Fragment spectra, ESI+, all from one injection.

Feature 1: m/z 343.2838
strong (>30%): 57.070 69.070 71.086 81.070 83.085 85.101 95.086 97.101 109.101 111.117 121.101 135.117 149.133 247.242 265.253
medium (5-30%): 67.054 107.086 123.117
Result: Tentatively 9-acetyloxyoctadecanoic acid, CCCCCCCCCC(CCCCCCCC(=O)O)OC(C)=O or a related isomer (C20H38O4, [M+H]+). Likely class: Fatty Acyls. RT = 7 s.
Annotated peaks: 57.070 C4H9+; 67.054 C5H7+; 69.070 C5H9+; 71.086 C5H11+; 81.070 C6H9+; 83.085 C6H11+; 85.101 C6H13+; 95.086 C7H11+; 97.101 C7H13+; 107.086 C8H11+; 109.101 C8H13+; 111.117 C8H15+; 121.101 C9H13+; 123.117 C9H15+; 135.117 C10H15+; 149.133 C11H17+; 247.242 C18H31+ loss of C2H8O4; 265.253 C18H33O+ loss of C2H6O3
Chance of each structure for C20H38O4 [M+H]+: 9-acetyloxyoctadecanoic acid, CCCCCCCCCC(CCCCCCCC(=O)O)OC(C)=O (0.05); 12-acetyloxyoctadecanoic acid, CCCCCCC(CCCCCCCCCCC(=O)O)OC(C)=O (0.05); 8-acetyloxyoctadecanoic acid, CCCCCCCCCCC(CCCCCCC(=O)O)OC(C)=O (0.05); 10-acetyloxyoctadecanoic acid, CCCCCCCCC(CCCCCCCCC(=O)O)OC(C)=O (0.03); not listed (0.82)

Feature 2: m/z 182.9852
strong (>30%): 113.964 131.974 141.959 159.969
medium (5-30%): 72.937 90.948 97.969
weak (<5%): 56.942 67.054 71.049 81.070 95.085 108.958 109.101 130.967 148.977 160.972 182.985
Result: Reads as inorganic or metal-containing ion. RT = 14 s

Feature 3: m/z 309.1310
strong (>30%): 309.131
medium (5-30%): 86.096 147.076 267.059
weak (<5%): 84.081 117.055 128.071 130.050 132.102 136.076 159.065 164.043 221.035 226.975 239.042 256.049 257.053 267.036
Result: Low-mass fragments fit 147.076 C5H11N2O3+, 136.076 C8H10NO+, 132.102 C6H14NO2+, 130.050 C5H8NO3+, 128.071 C6H10NO2+, 117.055 C5H9O3+, 86.096 C5H12N+, 84.081 C5H10N+. Possible markers: 136.076 (tyrosine immonium), 86.096 (leucine or isoleucine immonium), 84.081 (lysine or pipecolate immonium). RT = 30 s

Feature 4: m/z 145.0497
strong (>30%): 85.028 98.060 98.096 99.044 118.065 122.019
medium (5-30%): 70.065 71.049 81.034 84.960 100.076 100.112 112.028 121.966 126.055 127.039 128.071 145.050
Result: Ion formula C6H9O4+; adduct and structure open. RT = 33 s

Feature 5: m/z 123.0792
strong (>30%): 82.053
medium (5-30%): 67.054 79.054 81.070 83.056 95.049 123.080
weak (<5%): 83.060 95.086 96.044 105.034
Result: Ion formula C8H11O+; adduct and structure open. Much of the strong signal is not assigned to this ion. RT = 3 s

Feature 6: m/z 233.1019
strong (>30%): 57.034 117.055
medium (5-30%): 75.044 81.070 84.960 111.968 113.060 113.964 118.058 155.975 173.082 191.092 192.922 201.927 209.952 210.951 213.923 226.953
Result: Best ion formula, uncertain: C10H17O6+. A better scan would help confirm this. RT = 13 s.
Annotated peaks: 57.034 C3H5O+; 75.044 C3H7O2+; 81.070 C6H9+; 113.060 C6H9O2+; 117.055 C5H9O3+; 173.082 C8H13O4+ loss of C2H4O2; 191.092 C8H15O5+ loss of C2H2O

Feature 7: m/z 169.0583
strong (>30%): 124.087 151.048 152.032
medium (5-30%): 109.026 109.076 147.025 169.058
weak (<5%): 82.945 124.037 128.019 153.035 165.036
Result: Ion formula C5H10N2NaO3+; adduct and structure open. RT = 18 s

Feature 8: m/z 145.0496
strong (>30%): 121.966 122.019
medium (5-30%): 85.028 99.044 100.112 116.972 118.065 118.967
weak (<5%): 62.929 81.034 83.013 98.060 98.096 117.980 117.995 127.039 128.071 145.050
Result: Ion formula C6H9O4+; adduct and structure open. Much of the strong signal is not assigned to this ion. RT = 13 s

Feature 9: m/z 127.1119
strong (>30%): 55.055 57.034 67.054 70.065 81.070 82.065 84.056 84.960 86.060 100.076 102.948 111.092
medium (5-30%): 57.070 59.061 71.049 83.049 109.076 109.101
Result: Precursor loses H2O to 109.101, C2H6O to 81.070, C4H8 to 71.049. Low-mass fragments fit 111.092 C6H11N2+, 109.101 C8H13+, 84.056 C3H6N3+, 83.049 C5H7O+, 82.065 C5H8N+, 81.070 C6H9+, 71.049 C4H7O+, 70.065 C4H8N+, 67.054 C5H7+, 59.061 C2H7N2+, 57.070 C4H9+, 57.034 C3H5O+, 55.055 C4H7+. Possible markers: 70.065 (proline immonium). RT = 11 s

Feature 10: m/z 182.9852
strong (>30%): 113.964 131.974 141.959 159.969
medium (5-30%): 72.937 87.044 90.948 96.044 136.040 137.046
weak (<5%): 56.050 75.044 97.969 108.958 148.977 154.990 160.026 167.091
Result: Reads as inorganic or metal-containing ion. RT = 27 s

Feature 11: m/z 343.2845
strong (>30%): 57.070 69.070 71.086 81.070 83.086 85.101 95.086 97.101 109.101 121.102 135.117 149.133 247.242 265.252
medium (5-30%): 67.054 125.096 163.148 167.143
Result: Tentatively 9-acetyloxyoctadecanoic acid, CCCCCCCCCC(CCCCCCCC(=O)O)OC(C)=O or a related isomer (C20H38O4, [M+H]+). RT = 13 s.
Annotated peaks: 57.070 C4H9+; 67.054 C5H7+; 69.070 C5H9+; 71.086 C5H11+; 81.070 C6H9+; 83.086 C6H11+; 85.101 C6H13+; 95.086 C7H11+; 97.101 C7H13+; 109.101 C8H13+; 121.102 C9H13+; 125.096 C8H13O+; 135.117 C10H15+; 149.133 C11H17+; 163.148 C12H19+; 167.143 C11H19O+; 247.242 C18H31+ loss of C2H8O4; 265.252 C18H33O+ loss of C2H6O3
Chance of each structure for C20H38O4 [M+H]+: 9-acetyloxyoctadecanoic acid, CCCCCCCCCC(CCCCCCCC(=O)O)OC(C)=O (0.05); 12-acetyloxyoctadecanoic acid, CCCCCCC(CCCCCCCCCCC(=O)O)OC(C)=O (0.05); 8-acetyloxyoctadecanoic acid, CCCCCCCCCCC(CCCCCCC(=O)O)OC(C)=O (0.05); 10-acetyloxyoctadecanoic acid, CCCCCCCCC(CCCCCCCCC(=O)O)OC(C)=O (0.03); not listed (0.82)

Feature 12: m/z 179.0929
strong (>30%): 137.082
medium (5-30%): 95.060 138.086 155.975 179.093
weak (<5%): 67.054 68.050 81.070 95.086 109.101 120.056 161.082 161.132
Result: Likely formula C8H10N4O ([M+H]+, ion C8H11N4O+). RT = 10 s.
Annotated peaks: 95.060 C5H7N2+ loss of C3H4N2O; 137.082 C6H9N4+ loss of C2H2O; 179.093 C8H11N4O+ (precursor)

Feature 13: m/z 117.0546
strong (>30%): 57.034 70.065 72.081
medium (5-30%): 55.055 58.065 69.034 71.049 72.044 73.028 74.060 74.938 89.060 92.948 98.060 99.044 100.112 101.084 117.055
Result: Precursor loses CH2O2 to 71.049, C2H4O2 to 57.034. Low-mass fragments fit 99.044 C5H7O2+, 89.060 C4H9O2+, 73.028 C3H5O2+, 72.044 C3H6NO+, 71.049 C4H7O+, 69.034 C4H5O+, 57.034 C3H5O+, 55.055 C4H7+. RT = 11 s

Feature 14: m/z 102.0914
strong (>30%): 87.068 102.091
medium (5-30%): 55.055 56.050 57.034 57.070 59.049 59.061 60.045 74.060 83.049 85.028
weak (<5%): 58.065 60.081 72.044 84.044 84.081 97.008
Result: Best ion formula, uncertain: C5H12NO+. RT = 3 s.
Annotated peaks: 55.055 C4H7+ loss of CH5NO; 56.050 C3H6N+ loss of C2H6O; 57.034 C3H5O+ loss of C2H7N; 57.070 C4H9+ loss of CH3NO; 58.065 C3H8N+ loss of C2H4O; 59.049 C3H7O+ loss of C2H5N; 60.045 C2H6NO+ loss of C3H6; 60.081 C3H10N+ loss of C2H2O; 72.044 C3H6NO+ loss of C2H6; 74.060 C3H8NO+ loss of C2H4; 84.081 C5H10N+ loss of H2O; 102.091 C5H12NO+ (precursor)

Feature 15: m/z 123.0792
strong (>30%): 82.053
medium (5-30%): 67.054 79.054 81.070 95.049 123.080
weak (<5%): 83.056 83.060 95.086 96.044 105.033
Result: Ion formula C8H11O+; adduct and structure open. Much of the strong signal is not assigned to this ion. RT = 8 s

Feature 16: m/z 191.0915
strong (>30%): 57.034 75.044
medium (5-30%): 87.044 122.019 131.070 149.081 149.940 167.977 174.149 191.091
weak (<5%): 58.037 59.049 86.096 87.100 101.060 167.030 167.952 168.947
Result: Likely formula C8H14O5 ([M+H]+, ion C8H15O5+). RT = 34 s.
Annotated peaks: 57.034 C3H5O+; 59.049 C3H7O+; 75.044 C3H7O2+; 87.044 C4H7O2+; 131.070 C6H11O3+ loss of C2H4O2; 149.081 C6H13O4+ loss of C2H2O; 191.091 C8H15O5+ (precursor)

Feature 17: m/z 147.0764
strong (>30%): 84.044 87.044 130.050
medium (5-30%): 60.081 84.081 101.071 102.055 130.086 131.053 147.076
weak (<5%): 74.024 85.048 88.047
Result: [M+H]+ of C5H10N2O3, probably Glutamine, NC(=O)CCC(N)C(=O)O. RT = 20 s.
Annotated peaks: 60.081 C3H10N+ loss of C2HNO3; 84.044 C4H6NO+ loss of CH5NO2; 87.044 C4H7O2+ loss of CH4N2O; 101.071 C4H9N2O+ loss of CH2O2; 102.055 C4H8NO2+ loss of CH3NO; 130.050 C5H8NO3+ loss of NH3; 147.076 C5H11N2O3+ (precursor)
Chance of each structure for C5H10N2O3 [M+H]+: Glutamine, NC(=O)CCC(N)C(=O)O (0.88); not listed (0.12)

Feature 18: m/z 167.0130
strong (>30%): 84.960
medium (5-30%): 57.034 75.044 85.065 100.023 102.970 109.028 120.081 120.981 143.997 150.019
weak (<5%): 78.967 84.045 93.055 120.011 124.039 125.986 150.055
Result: Reads as inorganic or metal-containing ion. A better scan would help confirm this. RT = 28 s

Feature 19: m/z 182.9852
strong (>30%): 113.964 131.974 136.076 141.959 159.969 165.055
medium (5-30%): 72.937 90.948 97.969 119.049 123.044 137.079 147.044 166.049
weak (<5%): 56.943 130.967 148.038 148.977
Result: Likely iron adduct ion: FeC5H7N2O2+. RT = 35 s

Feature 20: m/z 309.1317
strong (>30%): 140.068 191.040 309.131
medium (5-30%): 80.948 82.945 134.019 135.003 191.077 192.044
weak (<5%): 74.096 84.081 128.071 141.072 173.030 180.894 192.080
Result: Best ion formula, uncertain: C14H22NaO6+. This ion alone may not settle the call. Much of the strong signal is not assigned to this ion. RT = 16 s

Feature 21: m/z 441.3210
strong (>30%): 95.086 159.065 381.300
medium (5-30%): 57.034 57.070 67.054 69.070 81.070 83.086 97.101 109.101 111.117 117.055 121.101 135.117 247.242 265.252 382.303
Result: Likely formula C25H44O6 ([M+H]+, ion C25H45O6+). Likely class: Glycerolipids. RT = 12 s.
Annotated peaks: 57.034 C3H5O+; 57.070 C4H9+; 67.054 C5H7+; 69.070 C5H9+; 81.070 C6H9+; 83.086 C6H11+; 95.086 C7H11+; 97.101 C7H13+; 109.101 C8H13+; 111.117 C8H15+; 117.055 C5H9O3+; 121.101 C9H13+; 135.117 C10H15+; 159.065 C7H11O4+; 247.242 C18H31+; 265.252 C18H33O+; 381.300 C23H41O4+ loss of C2H4O2

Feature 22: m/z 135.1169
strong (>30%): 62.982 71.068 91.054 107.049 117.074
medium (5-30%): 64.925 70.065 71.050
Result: Low-mass fragments fit 91.054 C7H7+. Possible markers: 91.054 (benzyl or tropylium). RT = 15 s

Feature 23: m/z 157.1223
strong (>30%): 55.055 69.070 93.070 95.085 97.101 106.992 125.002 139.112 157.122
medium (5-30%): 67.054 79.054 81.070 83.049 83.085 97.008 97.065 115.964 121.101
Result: Likely formula C9H16O2 ([M+H]+, ion C9H17O2+). Likely class: Lactones. RT = 4 s.
Annotated peaks: 55.055 C4H7+; 67.054 C5H7+ loss of C4H10O2; 69.070 C5H9+ loss of C4H8O2; 79.054 C6H7+ loss of C3H10O2; 81.070 C6H9+ loss of C3H8O2; 83.049 C5H7O+ loss of C4H10O; 83.085 C6H11+ loss of C3H6O2; 93.070 C7H9+ loss of C2H8O2; 95.085 C7H11+ loss of C2H6O2; 97.065 C6H9O+ loss of C3H8O; 97.101 C7H13+ loss of C2H4O2; 121.101 C9H13+ loss of 2 H2O; 139.112 C9H15O+ loss of H2O; 157.122 C9H17O2+ (precursor)
Chance of each structure for C9H16O2 [M+H]+: Delta-nonalactone, CCCCC1CCCC(=O)O1 (0.28); -Nonanolactone, CCCCCC1CCC(=O)O1 (0.14); 3-Methyl-4-octanolide, CCCCC1OC(=O)CC1C (0.05); 4-Hydroxynonenal, CCCCCC(O)C=CC=O (0.03); not listed (0.50)

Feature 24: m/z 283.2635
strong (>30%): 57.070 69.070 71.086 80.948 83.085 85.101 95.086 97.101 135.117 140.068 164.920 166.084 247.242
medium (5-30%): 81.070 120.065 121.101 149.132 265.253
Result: Ion formula C18H35O2+; adduct and structure open. RT = 23 s.
Annotated peaks: 57.070 C4H9+; 69.070 C5H9+; 71.086 C5H11+; 81.070 C6H9+; 83.085 C6H11+; 85.101 C6H13+; 95.086 C7H11+; 97.101 C7H13+; 121.101 C9H13+; 135.117 C10H15+; 149.132 C11H17+; 247.242 C18H31+ loss of 2 H2O; 265.253 C18H33O+ loss of H2O

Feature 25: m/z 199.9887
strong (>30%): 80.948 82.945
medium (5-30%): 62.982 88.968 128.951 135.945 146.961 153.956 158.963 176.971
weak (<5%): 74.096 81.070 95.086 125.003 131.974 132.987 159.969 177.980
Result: Reads as inorganic or metal-containing ion. RT = 25 s

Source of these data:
Organism or sample type: Baboon
Mass spectrometer: Q Exactive
Study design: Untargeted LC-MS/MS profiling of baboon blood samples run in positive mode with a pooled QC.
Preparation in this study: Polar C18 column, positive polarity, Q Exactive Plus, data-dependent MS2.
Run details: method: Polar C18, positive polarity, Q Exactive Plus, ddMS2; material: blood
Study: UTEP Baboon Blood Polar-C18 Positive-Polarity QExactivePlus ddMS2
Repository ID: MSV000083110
